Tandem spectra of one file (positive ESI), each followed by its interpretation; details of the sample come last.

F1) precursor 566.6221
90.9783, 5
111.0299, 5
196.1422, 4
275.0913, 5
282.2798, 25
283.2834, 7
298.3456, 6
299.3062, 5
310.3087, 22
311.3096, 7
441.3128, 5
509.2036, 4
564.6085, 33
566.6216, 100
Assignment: Candidate ion formulas, none certain: C38H80NO+, score 0.46. Retention 498 s.

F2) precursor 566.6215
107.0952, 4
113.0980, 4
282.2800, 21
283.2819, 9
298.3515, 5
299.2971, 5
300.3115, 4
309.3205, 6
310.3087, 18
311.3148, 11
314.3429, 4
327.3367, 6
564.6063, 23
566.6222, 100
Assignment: Candidate ion formulas, none certain: C38H80NO+, score 0.18. Retention 500 s.

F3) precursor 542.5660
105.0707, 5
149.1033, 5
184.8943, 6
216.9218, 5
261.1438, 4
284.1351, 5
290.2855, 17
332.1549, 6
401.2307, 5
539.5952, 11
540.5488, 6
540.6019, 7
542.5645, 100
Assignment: Ion formula probably C38H72N+. Retention 503 s.

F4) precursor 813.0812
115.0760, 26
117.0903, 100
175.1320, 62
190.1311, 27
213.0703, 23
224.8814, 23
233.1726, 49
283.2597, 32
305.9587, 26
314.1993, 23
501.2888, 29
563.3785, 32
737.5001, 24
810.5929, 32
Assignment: Small ions: 115.0760 C6H11O2+. Retention 511 s.

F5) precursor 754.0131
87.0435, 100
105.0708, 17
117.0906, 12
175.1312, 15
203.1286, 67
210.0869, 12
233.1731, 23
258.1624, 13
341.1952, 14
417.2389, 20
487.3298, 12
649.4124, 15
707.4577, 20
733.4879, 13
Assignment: Small ions: 105.0708 C8H9+, 87.0435 C4H7O2+. Retention 513 s.

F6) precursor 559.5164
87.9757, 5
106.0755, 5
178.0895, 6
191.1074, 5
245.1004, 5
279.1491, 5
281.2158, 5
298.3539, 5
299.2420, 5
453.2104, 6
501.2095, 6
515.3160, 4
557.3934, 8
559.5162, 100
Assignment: Composition C34H68N2NaO2+; not identified further. This ion alone may not settle the call. Retention 515 s.

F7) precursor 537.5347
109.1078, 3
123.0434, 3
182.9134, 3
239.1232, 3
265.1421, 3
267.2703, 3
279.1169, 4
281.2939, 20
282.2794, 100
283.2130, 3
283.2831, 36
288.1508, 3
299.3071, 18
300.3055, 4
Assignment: Ion formula probably C34H69N2O2+. This scan alone may not settle the call. Retention 516 s.
Structure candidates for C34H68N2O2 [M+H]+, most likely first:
- N-[2-(hexadecanoylamino)ethyl]hexadecanamide, CCCCCCCCCCCCCCCC(=O)NCCNC(=O)CCCCCCCCCCCCCCC, p=0.25
- 2-hexyl-N-[2-(2-hexyldecanoylamino)ethyl]decanamide, CCCCCCCCC(CCCCCC)C(=O)NCCNC(=O)C(CCCCCC)CCCCCCCC, p=0.03
- other, p=0.72
Peak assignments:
- 281.2939 C18H37N2+
- 282.2794 C18H36NO+
- 299.3071 C18H39N2O+

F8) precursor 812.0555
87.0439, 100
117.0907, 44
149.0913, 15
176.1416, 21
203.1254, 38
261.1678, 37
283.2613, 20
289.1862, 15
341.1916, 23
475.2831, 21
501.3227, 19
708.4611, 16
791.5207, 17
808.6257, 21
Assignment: Small ions: 149.0913 C5H13N2O3+, 87.0439 C4H7O2+. Retention 526 s.

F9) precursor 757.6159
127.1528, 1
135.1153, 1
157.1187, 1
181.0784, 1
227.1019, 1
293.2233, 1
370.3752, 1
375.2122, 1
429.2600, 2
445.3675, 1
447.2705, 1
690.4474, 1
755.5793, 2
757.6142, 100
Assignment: Ion formula probably C42H86NaO9+. This ion alone may not settle the call. Retention 534 s.

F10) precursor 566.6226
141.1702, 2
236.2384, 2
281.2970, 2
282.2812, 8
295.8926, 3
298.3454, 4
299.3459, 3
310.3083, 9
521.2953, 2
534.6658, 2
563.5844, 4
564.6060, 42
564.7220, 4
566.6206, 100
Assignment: Ion formula probably C38H80NO+. Retention 534 s.

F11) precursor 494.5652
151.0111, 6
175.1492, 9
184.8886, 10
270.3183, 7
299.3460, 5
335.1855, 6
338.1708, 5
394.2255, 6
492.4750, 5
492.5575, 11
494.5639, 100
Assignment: Ion formula probably C34H72N+. Retention 538 s.

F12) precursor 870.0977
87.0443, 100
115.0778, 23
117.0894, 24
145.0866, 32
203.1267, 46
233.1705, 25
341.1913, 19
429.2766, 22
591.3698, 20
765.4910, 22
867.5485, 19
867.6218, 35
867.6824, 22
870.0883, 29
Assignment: Small ions: 145.0866 C7H13O3+, 87.0443 C4H7O2+. Retention 542 s.

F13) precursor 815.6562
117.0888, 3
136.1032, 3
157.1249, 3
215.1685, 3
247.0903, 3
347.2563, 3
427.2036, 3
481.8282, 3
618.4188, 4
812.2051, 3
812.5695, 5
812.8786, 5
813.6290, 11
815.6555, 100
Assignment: Ion formula probably C45H92NaO10+. This ion alone may not settle the call. Retention 553 s.

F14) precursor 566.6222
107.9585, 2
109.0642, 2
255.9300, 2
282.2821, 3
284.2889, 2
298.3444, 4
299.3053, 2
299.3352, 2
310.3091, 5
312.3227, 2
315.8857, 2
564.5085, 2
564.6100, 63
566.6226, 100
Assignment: Ion formula probably C38H80NO+. This scan alone may not settle the call. Retention 566 s.

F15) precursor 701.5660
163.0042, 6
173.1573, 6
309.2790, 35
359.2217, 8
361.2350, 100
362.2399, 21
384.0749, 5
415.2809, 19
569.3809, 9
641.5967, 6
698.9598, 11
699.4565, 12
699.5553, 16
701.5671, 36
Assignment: Candidate ion formulas, none certain: C39H77N2O8+, score 0.11. Retention 575 s.

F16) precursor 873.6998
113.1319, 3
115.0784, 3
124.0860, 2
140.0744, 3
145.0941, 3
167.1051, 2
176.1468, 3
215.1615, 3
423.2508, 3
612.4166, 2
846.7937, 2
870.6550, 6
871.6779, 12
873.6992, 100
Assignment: Small ions: 113.1319 C8H17+. Retention 577 s.

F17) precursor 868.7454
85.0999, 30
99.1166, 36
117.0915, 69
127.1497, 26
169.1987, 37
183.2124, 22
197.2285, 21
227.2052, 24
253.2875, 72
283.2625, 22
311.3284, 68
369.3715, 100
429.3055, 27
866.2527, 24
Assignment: Small ions: 117.0915 C6H13O2+, 99.1166 C7H15+. Retention 580 s.

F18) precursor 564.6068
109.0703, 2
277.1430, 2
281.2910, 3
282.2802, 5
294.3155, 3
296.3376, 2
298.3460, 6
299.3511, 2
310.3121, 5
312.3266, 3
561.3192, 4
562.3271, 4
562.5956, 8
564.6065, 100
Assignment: Ion formula probably C38H78NO+. Retention 584 s.

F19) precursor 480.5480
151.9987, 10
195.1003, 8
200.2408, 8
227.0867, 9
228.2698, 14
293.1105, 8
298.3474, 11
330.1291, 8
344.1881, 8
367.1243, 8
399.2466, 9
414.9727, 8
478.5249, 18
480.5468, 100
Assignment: Ion formula probably C33H70N+. This scan alone may not settle the call. Retention 587 s.

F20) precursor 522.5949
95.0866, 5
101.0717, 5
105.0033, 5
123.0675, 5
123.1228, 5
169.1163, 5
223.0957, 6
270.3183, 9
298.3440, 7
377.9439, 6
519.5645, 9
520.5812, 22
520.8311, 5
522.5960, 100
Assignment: Composition C36H76N+; not identified further. This scan alone may not settle the call. Retention 588 s.

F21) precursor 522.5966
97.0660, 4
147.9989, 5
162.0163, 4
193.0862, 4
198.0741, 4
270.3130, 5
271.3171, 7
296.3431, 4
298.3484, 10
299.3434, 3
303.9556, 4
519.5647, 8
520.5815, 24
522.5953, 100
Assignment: Ion formula probably C36H76N+. Retention 590 s.

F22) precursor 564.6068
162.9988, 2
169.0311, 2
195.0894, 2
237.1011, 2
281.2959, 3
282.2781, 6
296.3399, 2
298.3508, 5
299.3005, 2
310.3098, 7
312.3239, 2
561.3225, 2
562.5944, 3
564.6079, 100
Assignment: Ion formula probably C38H78NO+. Retention 592 s.

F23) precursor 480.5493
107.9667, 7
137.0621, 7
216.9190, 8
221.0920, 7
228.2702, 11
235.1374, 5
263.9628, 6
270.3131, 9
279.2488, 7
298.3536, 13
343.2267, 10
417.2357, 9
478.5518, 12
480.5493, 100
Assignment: Ion formula probably C33H70N+. Retention 592 s.

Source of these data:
Source: Homo sapiens
Instrument: maXis
Preparation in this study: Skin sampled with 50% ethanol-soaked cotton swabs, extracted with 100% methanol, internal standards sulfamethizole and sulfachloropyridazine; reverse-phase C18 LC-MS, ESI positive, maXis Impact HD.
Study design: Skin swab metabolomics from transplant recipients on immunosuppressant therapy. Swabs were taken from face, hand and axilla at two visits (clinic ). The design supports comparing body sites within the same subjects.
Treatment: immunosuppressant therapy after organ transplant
Side: Right
Time: clinic visit
Method: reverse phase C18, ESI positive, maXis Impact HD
Extract: methanol 100%
Material: face skin swab
Clinical group: transplant recipients, chronic illness
Data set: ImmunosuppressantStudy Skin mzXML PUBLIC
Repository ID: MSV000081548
